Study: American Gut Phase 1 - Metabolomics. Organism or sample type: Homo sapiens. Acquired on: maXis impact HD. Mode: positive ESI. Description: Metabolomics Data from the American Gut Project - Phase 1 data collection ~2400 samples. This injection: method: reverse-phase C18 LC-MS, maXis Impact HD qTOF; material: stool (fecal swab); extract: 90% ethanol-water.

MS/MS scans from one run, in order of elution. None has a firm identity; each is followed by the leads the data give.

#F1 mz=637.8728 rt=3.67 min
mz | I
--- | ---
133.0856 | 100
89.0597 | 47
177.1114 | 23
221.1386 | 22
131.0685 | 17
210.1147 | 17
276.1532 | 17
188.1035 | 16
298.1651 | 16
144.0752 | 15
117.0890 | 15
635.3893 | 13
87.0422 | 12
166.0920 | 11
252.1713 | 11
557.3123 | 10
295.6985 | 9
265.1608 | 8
Fragments with one fitting formula: 89.0597 C4H9O2+. Often a marker: 89.0597 (polyethylene glycol unit); isomers are possible.

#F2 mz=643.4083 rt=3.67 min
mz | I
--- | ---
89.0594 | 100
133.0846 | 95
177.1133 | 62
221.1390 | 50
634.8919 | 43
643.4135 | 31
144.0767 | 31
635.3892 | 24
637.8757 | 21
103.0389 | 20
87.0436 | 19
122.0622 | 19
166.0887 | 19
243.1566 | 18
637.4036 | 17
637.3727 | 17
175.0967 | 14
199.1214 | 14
Tentative composition C34H59O11+. This scan alone may not settle the call.

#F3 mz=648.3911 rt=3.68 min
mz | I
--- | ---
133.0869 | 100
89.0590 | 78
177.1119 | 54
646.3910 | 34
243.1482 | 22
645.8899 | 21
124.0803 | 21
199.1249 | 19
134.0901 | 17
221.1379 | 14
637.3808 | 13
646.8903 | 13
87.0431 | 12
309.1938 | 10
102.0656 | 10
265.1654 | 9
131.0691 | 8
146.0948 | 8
Tentative composition C32H58NO12+. This scan alone may not settle the call.

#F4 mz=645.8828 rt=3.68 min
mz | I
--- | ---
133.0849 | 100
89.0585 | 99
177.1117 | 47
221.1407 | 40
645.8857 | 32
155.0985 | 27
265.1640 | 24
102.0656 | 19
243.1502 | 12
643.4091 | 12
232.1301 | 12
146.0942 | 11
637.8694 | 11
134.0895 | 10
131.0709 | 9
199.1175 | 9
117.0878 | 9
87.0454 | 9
Fragments with one fitting formula: 131.0709 C6H11O3+, 102.0656 C3H8N3O+, 89.0585 C4H9O2+. Often a marker: 89.0585 (polyethylene glycol unit); isomers are possible.

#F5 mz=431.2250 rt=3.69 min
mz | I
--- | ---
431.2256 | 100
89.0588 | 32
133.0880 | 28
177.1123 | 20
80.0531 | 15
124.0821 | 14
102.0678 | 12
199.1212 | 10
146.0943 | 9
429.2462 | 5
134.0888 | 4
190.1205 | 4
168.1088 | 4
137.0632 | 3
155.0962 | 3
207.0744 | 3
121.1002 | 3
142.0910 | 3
Tentative composition C19H36NaO9+. Another ion of the same compound would help confirm this.

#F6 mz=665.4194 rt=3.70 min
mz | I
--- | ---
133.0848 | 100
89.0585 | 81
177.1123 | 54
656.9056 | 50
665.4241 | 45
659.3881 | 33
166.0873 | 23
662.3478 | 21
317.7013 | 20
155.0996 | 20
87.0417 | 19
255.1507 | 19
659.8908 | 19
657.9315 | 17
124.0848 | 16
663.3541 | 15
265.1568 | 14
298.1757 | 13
Tentative composition C32H66KO11+. This scan alone may not settle the call.

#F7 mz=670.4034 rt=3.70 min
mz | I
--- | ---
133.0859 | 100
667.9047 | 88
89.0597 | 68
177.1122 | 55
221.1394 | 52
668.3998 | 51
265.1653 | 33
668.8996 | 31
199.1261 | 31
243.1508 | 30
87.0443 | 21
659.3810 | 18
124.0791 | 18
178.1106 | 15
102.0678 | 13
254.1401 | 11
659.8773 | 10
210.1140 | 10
Tentative composition C31H60NO14+. This scan alone may not settle the call.
Peak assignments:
265.1653 C12H25O6+
221.1394 C13H19NO2+•
177.1122 C8H17O4+
133.0859 C6H13O3+
89.0597 C4H9O2+
87.0443 C4H7O2+

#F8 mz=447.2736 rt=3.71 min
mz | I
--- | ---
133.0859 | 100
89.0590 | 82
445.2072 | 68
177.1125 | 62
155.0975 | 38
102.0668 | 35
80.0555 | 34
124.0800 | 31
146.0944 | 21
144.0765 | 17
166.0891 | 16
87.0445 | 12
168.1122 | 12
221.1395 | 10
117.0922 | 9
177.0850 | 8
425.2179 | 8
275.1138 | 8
Fragments with one fitting formula: 168.1122 C8H14N3O+, 133.0859 C6H13O3+, 89.0590 C4H9O2+, 87.0445 C4H7O2+. Often a marker: 133.0859 (polyethylene glycol unit), 89.0590 (polyethylene glycol unit); isomers are possible.

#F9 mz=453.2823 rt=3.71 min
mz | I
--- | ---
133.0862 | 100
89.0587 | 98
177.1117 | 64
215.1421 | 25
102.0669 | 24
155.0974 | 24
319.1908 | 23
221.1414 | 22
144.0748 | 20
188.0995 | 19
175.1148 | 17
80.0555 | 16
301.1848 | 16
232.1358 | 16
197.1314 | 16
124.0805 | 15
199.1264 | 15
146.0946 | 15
Fragments with one fitting formula: 133.0862 C6H13O3+, 89.0587 C4H9O2+. Often a marker: 133.0862 (polyethylene glycol unit), 89.0587 (polyethylene glycol unit); isomers are possible.

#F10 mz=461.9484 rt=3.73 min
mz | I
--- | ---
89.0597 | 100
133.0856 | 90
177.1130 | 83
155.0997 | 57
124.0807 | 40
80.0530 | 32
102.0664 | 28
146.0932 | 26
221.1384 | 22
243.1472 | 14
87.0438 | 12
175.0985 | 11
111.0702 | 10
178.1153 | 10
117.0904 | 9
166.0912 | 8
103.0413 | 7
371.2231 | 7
Fragments with one fitting formula: 89.0597 C4H9O2+, 87.0438 C4H7O2+. Often a marker: 89.0597 (polyethylene glycol unit); isomers are possible.

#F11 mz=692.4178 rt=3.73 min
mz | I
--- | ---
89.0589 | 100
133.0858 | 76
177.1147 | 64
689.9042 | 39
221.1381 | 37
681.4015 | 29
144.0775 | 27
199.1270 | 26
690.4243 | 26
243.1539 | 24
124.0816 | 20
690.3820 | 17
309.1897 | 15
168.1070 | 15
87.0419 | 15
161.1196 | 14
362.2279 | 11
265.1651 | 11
Tentative composition C34H62NO13+. This scan alone may not settle the call.
Peak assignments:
309.1897 C14H29O7+
265.1651 C12H25O6+
221.1381 C10H21O5+
177.1147 C11H15NO+•
161.1196 C11H15N+•
133.0858 C6H13O3+
89.0589 C4H9O2+

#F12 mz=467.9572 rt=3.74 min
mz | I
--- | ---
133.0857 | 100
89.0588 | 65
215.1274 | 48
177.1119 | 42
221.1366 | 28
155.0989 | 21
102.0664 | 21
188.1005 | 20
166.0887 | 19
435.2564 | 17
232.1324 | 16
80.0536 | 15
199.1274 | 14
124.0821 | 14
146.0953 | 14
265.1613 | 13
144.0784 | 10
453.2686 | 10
Fragments with one fitting formula: 146.0953 C10H12N+, 89.0588 C4H9O2+. Often a marker: 89.0588 (polyethylene glycol unit); isomers are possible.

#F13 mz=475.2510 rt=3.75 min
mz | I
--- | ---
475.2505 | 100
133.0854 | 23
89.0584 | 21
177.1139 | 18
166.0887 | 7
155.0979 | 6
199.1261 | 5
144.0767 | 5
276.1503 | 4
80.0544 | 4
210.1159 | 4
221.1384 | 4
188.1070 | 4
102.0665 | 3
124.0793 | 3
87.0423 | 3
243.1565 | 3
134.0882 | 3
Tentative composition C21H40NaO10+. Another ion of the same compound would help confirm this.

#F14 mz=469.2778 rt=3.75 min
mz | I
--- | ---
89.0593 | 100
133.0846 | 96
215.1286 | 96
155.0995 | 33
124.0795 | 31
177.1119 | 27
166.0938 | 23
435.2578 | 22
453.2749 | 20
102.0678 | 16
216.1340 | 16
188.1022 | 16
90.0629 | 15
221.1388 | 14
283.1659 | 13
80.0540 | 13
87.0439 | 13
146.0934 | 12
Tentative composition C25H41O8+. This scan alone may not settle the call.

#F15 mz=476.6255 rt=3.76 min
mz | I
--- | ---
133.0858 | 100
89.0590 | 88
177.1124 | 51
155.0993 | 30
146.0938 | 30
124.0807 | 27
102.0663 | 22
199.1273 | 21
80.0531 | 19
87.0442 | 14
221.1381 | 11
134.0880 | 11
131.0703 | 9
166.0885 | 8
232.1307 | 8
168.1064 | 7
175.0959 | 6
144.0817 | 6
Fragments with one fitting formula: 131.0703 C6H11O3+, 89.0590 C4H9O2+, 87.0442 C4H7O2+. Often a marker: 89.0590 (polyethylene glycol unit); isomers are possible.

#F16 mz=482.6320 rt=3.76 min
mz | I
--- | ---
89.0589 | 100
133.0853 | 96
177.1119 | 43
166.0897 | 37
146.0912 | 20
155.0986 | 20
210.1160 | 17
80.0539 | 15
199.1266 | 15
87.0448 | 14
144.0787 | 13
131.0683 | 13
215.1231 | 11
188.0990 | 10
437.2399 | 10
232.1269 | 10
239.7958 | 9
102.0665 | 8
Fragments with one fitting formula: 146.0912 C5H12N3O2+, 89.0589 C4H9O2+, 87.0448 C4H7O2+. Often a marker: 89.0589 (polyethylene glycol unit); isomers are possible.

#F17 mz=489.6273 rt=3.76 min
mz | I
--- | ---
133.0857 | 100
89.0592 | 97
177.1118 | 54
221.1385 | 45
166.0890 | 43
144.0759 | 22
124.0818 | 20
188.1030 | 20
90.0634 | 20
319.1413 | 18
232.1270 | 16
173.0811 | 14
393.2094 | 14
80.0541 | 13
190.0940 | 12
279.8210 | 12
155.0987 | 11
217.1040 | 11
Fragments with one fitting formula: 144.0759 C5H10N3O2+, 89.0592 C4H9O2+. Often a marker: 89.0592 (polyethylene glycol unit); isomers are possible.

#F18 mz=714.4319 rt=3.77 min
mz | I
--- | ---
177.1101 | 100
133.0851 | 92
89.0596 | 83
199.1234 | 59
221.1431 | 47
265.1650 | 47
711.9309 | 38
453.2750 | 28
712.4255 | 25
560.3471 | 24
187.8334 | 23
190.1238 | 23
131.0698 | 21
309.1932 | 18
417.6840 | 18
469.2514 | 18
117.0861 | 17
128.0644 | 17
Fragments with one fitting formula: 89.0596 C4H9O2+. Often a marker: 89.0596 (polyethylene glycol unit); isomers are possible.

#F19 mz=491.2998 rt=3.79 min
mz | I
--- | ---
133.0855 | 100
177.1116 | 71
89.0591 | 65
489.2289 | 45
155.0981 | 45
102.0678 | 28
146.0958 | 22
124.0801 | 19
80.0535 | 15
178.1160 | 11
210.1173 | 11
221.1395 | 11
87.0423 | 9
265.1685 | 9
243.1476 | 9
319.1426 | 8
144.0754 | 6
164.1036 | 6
Tentative composition C28H43O7+. Another ion of the same compound would help confirm this.

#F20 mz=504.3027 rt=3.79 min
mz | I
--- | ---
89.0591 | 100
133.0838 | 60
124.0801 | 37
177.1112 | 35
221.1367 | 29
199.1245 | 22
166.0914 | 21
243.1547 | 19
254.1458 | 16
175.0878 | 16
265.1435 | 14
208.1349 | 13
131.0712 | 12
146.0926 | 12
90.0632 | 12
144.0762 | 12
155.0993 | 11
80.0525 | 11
Tentative composition C21H46NO12+. This scan alone may not settle the call.

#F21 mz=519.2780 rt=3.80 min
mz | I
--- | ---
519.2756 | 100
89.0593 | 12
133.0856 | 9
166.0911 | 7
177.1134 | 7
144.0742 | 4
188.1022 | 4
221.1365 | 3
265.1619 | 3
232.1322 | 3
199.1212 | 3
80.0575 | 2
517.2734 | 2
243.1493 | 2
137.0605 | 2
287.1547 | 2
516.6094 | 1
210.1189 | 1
Tentative composition C25H43O11+. This scan alone may not settle the call.

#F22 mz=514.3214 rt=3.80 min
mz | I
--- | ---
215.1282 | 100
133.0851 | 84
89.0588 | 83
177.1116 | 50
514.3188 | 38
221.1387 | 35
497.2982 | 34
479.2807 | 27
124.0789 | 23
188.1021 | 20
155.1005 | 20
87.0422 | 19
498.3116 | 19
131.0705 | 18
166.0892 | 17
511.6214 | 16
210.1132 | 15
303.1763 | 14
C23H48NO11+; most likely C23H44O11 as [M+NH4]+. No structure assigned.
Ranked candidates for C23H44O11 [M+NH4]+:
O=C(O)CCCCCCCC(=O)OCCOCCOCCOCCOCCOCCOCCO (in silico), p=18%
other, p=82%
Peak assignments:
514.3188 precursor
221.1387 C10H21O5+
215.1282 C11H19O4+
210.1132 C11H16NO3+
177.1116 C8H17O4+
133.0851 C6H13O3+
131.0705 C6H11O3+
89.0588 C4H9O2+

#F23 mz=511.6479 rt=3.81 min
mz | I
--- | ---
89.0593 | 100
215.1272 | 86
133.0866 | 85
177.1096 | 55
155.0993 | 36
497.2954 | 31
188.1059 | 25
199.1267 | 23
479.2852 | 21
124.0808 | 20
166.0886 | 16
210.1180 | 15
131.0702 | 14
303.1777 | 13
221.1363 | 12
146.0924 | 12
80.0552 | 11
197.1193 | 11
Fragments with one fitting formula: 133.0866 C6H13O3+, 89.0593 C4H9O2+. Often a marker: 133.0866 (polyethylene glycol unit), 89.0593 (polyethylene glycol unit); isomers are possible.

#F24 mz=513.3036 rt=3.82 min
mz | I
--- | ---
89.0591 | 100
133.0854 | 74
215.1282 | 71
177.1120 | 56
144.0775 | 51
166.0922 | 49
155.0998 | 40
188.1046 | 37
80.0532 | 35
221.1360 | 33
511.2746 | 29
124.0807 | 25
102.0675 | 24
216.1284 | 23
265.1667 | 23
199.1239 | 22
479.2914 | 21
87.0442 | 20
Fragments with one fitting formula: 89.0591 C4H9O2+, 87.0442 C4H7O2+. Often a marker: 89.0591 (polyethylene glycol unit); isomers are possible.

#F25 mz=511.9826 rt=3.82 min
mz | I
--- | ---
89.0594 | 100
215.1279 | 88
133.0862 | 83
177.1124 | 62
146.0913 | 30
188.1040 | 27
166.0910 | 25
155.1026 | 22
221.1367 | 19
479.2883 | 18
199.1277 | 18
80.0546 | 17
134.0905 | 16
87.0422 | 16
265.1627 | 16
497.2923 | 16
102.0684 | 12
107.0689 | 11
Fragments with one fitting formula: 146.0913 C5H12N3O2+, 133.0862 C6H13O3+, 89.0594 C4H9O2+. Often a marker: 133.0862 (polyethylene glycol unit), 89.0594 (polyethylene glycol unit); isomers are possible.
